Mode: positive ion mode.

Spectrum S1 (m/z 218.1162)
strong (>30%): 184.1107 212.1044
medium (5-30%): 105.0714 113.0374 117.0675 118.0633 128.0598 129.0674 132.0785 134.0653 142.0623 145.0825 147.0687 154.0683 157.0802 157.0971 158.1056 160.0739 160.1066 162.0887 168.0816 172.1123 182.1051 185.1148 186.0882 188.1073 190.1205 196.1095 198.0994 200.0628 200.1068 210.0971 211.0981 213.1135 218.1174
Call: Ion formula probably C13H16NO2+. Some main peaks are unassigned, so the spectrum may be mixed. RT 363 s.

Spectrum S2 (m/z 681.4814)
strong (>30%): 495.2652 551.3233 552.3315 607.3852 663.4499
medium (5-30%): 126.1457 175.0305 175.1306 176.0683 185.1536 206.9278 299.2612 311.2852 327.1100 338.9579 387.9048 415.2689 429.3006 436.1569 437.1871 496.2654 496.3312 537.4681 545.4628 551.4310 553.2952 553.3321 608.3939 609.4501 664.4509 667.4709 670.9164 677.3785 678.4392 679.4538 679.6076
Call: Ion formula probably C42H67NO4P+. What was isolated is the M+1 isotope of that ion. RT 586 s.

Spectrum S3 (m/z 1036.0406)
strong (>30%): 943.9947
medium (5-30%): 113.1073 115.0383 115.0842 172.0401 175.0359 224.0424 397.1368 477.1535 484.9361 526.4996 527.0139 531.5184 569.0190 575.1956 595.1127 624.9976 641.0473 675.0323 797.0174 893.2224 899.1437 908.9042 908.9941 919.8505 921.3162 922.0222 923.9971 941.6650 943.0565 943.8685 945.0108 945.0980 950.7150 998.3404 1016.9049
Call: Fragments with one fitting formula: 115.0383 C5H7O3+, 113.1073 C6H13N2+. RT 413 s.

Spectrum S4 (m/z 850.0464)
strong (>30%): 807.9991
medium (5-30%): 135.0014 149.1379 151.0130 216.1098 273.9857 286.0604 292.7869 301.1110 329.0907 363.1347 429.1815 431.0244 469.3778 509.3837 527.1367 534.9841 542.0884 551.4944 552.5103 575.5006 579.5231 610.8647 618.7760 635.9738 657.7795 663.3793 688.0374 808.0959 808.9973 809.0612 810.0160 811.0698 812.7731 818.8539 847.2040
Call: Mass differences fit C3H6 to 807.9991. Fragments with one fitting formula: 149.1379 C5H17N4O+. RT 458 s.

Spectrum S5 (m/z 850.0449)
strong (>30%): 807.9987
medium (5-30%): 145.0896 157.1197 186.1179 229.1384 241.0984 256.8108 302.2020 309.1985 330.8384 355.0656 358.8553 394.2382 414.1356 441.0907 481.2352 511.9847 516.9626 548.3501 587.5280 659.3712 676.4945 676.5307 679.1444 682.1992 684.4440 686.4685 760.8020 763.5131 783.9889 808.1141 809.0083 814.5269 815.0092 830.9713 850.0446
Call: Mass differences fit H2O + NH3 to 815.0092, C3H6 to 807.9987. RT 621 s.

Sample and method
Study organism: Homo sapiens
MS platform: maXis
Preparation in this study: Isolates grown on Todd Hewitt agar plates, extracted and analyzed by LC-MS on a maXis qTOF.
Dataset: CF Strains Todd Hewitt Agar
Accession: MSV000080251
